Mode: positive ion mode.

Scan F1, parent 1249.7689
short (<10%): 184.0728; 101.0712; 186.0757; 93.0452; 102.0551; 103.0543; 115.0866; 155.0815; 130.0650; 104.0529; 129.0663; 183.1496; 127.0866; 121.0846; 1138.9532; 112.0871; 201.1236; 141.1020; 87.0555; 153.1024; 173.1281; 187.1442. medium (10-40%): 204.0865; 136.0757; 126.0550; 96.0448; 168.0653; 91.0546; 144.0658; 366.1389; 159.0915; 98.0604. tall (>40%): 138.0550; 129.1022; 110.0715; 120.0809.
Small ions: 159.0915 C10H11N2+, 144.0658 C6H10NO3+, 130.0650 C9H8N+, 129.0663 C5H9N2O2+, 120.0809 C8H10N+, 115.0866 C5H11N2O+, 112.0871 C5H10N3+, 110.0715 C5H8N3+, 103.0543 C8H7+, 102.0551 C4H8NO2+, 101.0712 C4H9N2O+, 98.0604 C5H8NO+, 96.0448 C5H6NO+, 93.0452 C5H5N2+, 91.0546 C7H7+. No confident formula. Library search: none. tR 5.9 min.

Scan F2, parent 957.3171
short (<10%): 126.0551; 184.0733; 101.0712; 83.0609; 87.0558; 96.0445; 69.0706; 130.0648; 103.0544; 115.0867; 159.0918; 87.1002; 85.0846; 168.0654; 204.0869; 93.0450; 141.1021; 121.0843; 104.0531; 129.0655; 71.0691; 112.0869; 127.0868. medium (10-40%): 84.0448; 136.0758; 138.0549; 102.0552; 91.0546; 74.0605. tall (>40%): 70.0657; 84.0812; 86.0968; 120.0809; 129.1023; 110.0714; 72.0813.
Small ions: 159.0918 C10H11N2+, 130.0648 C9H8N+, 120.0809 C8H10N+, 115.0867 C5H11N2O+, 110.0714 C5H8N3+, 103.0544 C8H7+, 102.0552 C4H8NO2+, 101.0712 C4H9N2O+, 91.0546 C7H7+, 87.0558 C3H7N2O+, 86.0968 C5H12N+, 84.0812 C5H10N+, 84.0448 C4H6NO+, 83.0609 C4H7N2+, 74.0605 C3H8NO+, 72.0813 C4H10N+, 70.0657 C4H8N+, 69.0706 C5H9+. No confident formula. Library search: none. tR 5.9 min.

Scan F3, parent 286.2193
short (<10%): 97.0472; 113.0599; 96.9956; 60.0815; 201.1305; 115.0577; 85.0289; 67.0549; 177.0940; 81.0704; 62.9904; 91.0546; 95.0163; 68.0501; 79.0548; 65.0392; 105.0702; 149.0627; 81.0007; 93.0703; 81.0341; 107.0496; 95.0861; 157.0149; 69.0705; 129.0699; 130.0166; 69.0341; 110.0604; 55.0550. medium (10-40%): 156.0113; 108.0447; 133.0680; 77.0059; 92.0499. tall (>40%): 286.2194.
Small ions: 95.0861 C7H11+, 85.0289 C4H5O2+, 81.0704 C6H9+, 81.0341 C5H5O+, 79.0548 C6H7+, 69.0705 C5H9+, 69.0341 C4H5O+, 68.0501 C4H6N+, 67.0549 C5H7+, 65.0392 C5H5+, 60.0815 C3H10N+, 55.0550 C4H7+. No confident formula. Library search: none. tR 2.5 min.

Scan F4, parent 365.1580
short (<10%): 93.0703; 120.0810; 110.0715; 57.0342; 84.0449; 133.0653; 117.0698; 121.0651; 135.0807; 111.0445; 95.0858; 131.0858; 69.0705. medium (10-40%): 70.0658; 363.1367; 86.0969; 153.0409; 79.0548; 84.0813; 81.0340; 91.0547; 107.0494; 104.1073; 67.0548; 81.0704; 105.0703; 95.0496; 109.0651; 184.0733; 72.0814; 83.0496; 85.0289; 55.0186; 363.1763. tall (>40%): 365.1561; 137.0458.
Small ions: 135.0807 C9H11O+, 131.0858 C10H11+, 121.0651 C8H9O+, 120.0810 C8H10N+, 117.0698 C9H9+, 111.0445 C6H7O2+, 110.0715 C5H8N3+, 109.0651 C7H9O+, 107.0494 C7H7O+, 105.0703 C8H9+, 104.1073 C5H14NO+, 95.0858 C7H11+, 95.0496 C6H7O+, 93.0703 C7H9+, 91.0547 C7H7+, 86.0969 C5H12N+, 85.0289 C4H5O2+, 84.0813 C5H10N+, 84.0449 C4H6NO+, 83.0496 C5H7O+, 81.0704 C6H9+, 81.0340 C5H5O+, 79.0548 C6H7+, 72.0814 C4H10N+, 70.0658 C4H8N+, 69.0705 C5H9+, 67.0548 C5H7+, 57.0342 C3H5O+, 55.0186 C3H3O+. No confident formula. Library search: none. tR 2.3 min.

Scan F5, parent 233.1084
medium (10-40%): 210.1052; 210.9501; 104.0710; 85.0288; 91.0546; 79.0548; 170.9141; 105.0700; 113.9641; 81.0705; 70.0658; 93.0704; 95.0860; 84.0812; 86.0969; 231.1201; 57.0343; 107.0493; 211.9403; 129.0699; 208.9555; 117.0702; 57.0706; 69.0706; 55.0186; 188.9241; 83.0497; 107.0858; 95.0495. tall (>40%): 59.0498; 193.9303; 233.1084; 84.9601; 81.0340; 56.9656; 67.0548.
Small ions: 129.0699 C10H9+, 117.0702 C9H9+, 107.0858 C8H11+, 105.0700 C8H9+, 104.0710 C4H10NO2+, 95.0860 C7H11+, 93.0704 C7H9+, 91.0546 C7H7+, 86.0969 C5H12N+, 84.0812 C5H10N+, 81.0705 C6H9+, 79.0548 C6H7+, 70.0658 C4H8N+, 69.0706 C5H9+, 67.0548 C5H7+. No confident formula. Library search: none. tR 2.0 min.

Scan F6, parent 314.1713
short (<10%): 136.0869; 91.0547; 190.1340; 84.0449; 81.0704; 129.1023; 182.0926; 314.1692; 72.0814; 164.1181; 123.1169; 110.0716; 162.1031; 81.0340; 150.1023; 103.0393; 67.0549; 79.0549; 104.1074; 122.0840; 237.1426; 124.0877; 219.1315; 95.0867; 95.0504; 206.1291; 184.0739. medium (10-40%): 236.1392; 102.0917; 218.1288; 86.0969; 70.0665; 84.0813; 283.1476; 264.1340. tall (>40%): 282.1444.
Small ions: 136.0869 C7H10N3+, 102.0917 C5H12NO+, 91.0547 C7H7+, 86.0969 C5H12N+, 84.0813 C5H10N+, 84.0449 C4H6NO+, 81.0704 C6H9+. No confident formula. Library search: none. tR 2.1 min.

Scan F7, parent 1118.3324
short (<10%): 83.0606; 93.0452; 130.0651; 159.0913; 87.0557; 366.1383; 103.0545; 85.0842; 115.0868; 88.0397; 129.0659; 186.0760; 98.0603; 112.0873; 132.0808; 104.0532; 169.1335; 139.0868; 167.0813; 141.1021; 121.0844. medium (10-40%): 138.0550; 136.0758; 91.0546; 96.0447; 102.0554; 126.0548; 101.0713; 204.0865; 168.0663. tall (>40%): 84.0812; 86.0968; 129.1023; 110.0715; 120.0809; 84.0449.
Small ions: 168.0663 C8H10NO3+, 159.0913 C10H11N2+, 132.0808 C9H10N+, 130.0651 C9H8N+, 129.0659 C5H9N2O2+, 120.0809 C8H10N+, 115.0868 C5H11N2O+, 112.0873 C5H10N3+, 110.0715 C5H8N3+, 103.0545 C8H7+, 102.0554 C4H8NO2+, 101.0713 C4H9N2O+, 98.0603 C5H8NO+, 96.0447 C5H6NO+, 93.0452 C5H5N2+, 91.0546 C7H7+, 88.0397 C3H6NO2+, 87.0557 C3H7N2O+, 86.0968 C5H12N+, 84.0812 C5H10N+, 84.0449 C4H6NO+, 83.0606 C4H7N2+. No confident formula. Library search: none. tR 6.0 min.

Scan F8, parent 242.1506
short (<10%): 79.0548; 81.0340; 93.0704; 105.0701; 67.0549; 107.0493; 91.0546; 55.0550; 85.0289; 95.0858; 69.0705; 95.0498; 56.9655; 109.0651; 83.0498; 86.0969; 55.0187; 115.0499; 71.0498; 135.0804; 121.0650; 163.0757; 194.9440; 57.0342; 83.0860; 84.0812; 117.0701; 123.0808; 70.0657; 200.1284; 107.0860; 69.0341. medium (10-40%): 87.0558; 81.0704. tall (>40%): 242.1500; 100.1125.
Small ions: 123.0808 C8H11O+, 117.0701 C9H9+, 115.0499 C4H7N2O2+, 109.0651 C7H9O+, 107.0860 C8H11+, 105.0701 C8H9+, 100.1125 C6H14N+, 95.0858 C7H11+, 95.0498 C6H7O+, 93.0704 C7H9+, 91.0546 C7H7+, 87.0558 C3H7N2O+, 86.0969 C5H12N+, 85.0289 C4H5O2+, 84.0812 C5H10N+, 83.0860 C6H11+, 83.0498 C5H7O+, 81.0704 C6H9+, 81.0340 C5H5O+, 79.0548 C6H7+, 71.0498 C4H7O+, 70.0657 C4H8N+, 69.0705 C5H9+, 69.0341 C4H5O+, 67.0549 C5H7+, 57.0342 C3H5O+, 55.0550 C4H7+, 55.0187 C3H3O+. Candidate ion formulas, none certain: C11H20N3O3+, score 0.34. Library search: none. tR 2.2 min.

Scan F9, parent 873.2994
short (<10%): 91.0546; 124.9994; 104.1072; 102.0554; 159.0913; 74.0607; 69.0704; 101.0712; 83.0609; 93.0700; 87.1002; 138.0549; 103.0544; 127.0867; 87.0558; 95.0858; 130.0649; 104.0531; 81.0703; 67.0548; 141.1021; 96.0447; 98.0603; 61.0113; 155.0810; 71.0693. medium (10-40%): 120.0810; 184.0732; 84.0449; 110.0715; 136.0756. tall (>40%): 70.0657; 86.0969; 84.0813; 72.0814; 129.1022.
Small ions: 159.0913 C10H11N2+, 130.0649 C9H8N+, 120.0810 C8H10N+, 110.0715 C5H8N3+, 104.1072 C5H14NO+, 103.0544 C8H7+, 102.0554 C4H8NO2+, 101.0712 C4H9N2O+, 95.0858 C7H11+, 93.0700 C7H9+, 91.0546 C7H7+, 87.0558 C3H7N2O+, 86.0969 C5H12N+, 84.0813 C5H10N+, 84.0449 C4H6NO+, 83.0609 C4H7N2+, 81.0703 C6H9+, 74.0607 C3H8NO+, 72.0814 C4H10N+, 70.0657 C4H8N+, 69.0704 C5H9+. No confident formula. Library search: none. tR 5.9 min.

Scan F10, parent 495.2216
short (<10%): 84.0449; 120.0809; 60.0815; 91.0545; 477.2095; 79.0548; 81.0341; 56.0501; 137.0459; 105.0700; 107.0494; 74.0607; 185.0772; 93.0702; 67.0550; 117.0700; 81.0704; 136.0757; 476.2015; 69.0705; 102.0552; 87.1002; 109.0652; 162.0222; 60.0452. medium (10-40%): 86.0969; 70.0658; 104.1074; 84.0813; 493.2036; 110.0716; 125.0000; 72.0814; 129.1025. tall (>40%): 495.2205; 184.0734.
Small ions: 120.0809 C8H10N+, 110.0716 C5H8N3+, 107.0494 C7H7O+, 105.0700 C8H9+, 104.1074 C5H14NO+, 93.0702 C7H9+, 91.0545 C7H7+, 86.0969 C5H12N+, 84.0813 C5H10N+, 84.0449 C4H6NO+, 81.0341 C5H5O+, 79.0548 C6H7+, 74.0607 C3H8NO+, 72.0814 C4H10N+, 70.0658 C4H8N+, 67.0550 C5H7+, 60.0815 C3H10N+, 56.0501 C3H6N+. Candidate ion formulas, none certain: C19H36N4O9P+, score 0.09. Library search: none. tR 2.2 min.

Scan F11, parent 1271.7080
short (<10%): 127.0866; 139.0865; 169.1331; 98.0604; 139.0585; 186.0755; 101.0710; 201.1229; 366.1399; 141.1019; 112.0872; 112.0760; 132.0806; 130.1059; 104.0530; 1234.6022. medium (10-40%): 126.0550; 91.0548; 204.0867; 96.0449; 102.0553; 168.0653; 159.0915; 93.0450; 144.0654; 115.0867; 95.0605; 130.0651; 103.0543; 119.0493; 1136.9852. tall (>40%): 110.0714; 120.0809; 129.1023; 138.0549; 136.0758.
Small ions: 159.0915 C10H11N2+, 144.0654 C6H10NO3+, 132.0806 C9H10N+, 130.0651 C9H8N+, 120.0809 C8H10N+, 115.0867 C5H11N2O+, 112.0872 C5H10N3+, 112.0760 C6H10NO+, 110.0714 C5H8N3+, 103.0543 C8H7+, 102.0553 C4H8NO2+, 101.0710 C4H9N2O+, 98.0604 C5H8NO+, 96.0449 C5H6NO+, 95.0605 C5H7N2+, 93.0450 C5H5N2+, 91.0548 C7H7+. No confident formula. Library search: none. tR 6.0 min.

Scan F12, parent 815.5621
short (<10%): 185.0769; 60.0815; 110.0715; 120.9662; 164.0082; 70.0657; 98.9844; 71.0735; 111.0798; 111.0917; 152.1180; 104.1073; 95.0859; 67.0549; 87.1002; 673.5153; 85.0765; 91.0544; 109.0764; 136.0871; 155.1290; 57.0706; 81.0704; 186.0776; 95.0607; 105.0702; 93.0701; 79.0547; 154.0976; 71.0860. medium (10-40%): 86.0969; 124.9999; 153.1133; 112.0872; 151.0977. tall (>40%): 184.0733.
Small ions: 153.1133 C7H13N4+, 112.0872 C5H10N3+, 110.0715 C5H8N3+, 86.0969 C5H12N+, 60.0815 C3H10N+. No confident formula. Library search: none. tR 4.8 min.

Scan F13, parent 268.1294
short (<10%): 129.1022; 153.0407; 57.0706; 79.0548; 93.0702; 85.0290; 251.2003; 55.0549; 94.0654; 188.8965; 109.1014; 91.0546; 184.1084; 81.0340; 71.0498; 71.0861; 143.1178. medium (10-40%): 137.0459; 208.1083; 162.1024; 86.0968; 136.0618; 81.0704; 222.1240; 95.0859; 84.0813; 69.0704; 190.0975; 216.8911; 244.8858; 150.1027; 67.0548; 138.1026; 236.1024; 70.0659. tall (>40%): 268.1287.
Neutral losses: CH2O2 to 222.1240, C2H4O2 to 208.1083. Small ions: 162.1024 C9H12N3+, 150.1027 C8H12N3+, 138.1026 C7H12N3+, 109.1014 C8H13+, 95.0859 C7H11+, 94.0654 C6H8N+, 93.0702 C7H9+, 91.0546 C7H7+, 86.0968 C5H12N+, 85.0290 C4H5O2+, 84.0813 C5H10N+, 81.0704 C6H9+, 81.0340 C5H5O+, 79.0548 C6H7+, 71.0861 C5H11+, 71.0498 C4H7O+, 70.0659 C4H8N+, 69.0704 C5H9+, 67.0548 C5H7+, 57.0706 C4H9+, 55.0549 C4H7+. No confident formula. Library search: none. tR 2.0 min.

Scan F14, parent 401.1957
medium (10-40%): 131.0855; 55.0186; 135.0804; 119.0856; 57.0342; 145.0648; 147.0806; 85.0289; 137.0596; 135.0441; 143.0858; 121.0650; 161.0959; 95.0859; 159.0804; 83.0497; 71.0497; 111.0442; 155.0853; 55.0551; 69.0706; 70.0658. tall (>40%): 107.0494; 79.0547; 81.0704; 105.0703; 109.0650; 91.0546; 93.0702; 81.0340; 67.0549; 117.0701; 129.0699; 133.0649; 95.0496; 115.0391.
Small ions: 155.0853 C12H11+, 143.0858 C11H11+, 131.0855 C10H11+, 129.0699 C10H9+, 119.0856 C9H11+, 117.0701 C9H9+, 115.0391 C5H7O3+, 109.0650 C7H9O+, 107.0494 C7H7O+, 105.0703 C8H9+, 95.0859 C7H11+, 95.0496 C6H7O+, 93.0702 C7H9+, 91.0546 C7H7+, 85.0289 C4H5O2+, 83.0497 C5H7O+, 81.0704 C6H9+, 81.0340 C5H5O+, 79.0547 C6H7+, 71.0497 C4H7O+, 70.0658 C4H8N+, 69.0706 C5H9+, 67.0549 C5H7+, 57.0342 C3H5O+, 55.0551 C4H7+, 55.0186 C3H3O+. No confident formula. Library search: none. tR 2.5 min.

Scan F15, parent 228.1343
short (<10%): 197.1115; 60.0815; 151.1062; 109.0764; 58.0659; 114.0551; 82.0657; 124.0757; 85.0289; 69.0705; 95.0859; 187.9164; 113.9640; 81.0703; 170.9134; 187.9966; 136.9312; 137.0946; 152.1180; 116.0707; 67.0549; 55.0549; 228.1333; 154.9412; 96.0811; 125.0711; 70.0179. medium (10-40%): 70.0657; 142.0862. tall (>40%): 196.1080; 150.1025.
Neutral losses: CH4O to 196.1080. Small ions: 150.1025 C8H12N3+, 109.0764 C6H9N2+, 70.0657 C4H8N+, 60.0815 C3H10N+. Candidate ion formulas, none certain: C10H18N3O3+, score 0.33. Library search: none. tR 0.7 min.

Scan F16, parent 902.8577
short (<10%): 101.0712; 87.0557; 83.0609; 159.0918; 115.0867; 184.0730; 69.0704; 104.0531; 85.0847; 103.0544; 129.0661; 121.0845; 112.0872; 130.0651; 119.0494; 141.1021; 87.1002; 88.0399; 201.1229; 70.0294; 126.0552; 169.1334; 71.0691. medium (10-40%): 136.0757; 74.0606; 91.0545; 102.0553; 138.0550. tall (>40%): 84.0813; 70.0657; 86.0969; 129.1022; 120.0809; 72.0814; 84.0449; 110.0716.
Small ions: 159.0918 C10H11N2+, 129.0661 C5H9N2O2+, 120.0809 C8H10N+, 115.0867 C5H11N2O+, 112.0872 C5H10N3+, 110.0716 C5H8N3+, 103.0544 C8H7+, 102.0553 C4H8NO2+, 101.0712 C4H9N2O+, 91.0545 C7H7+, 87.0557 C3H7N2O+, 86.0969 C5H12N+, 84.0813 C5H10N+, 84.0449 C4H6NO+, 83.0609 C4H7N2+, 74.0606 C3H8NO+, 72.0814 C4H10N+, 70.0657 C4H8N+, 69.0704 C5H9+. No confident formula. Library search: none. tR 5.9 min.

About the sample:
Sample origin: Mus musculus
Instrument: Q Exactive
Sample: method: C8 column, positive mode, Q Exactive; material: heart slices
Project: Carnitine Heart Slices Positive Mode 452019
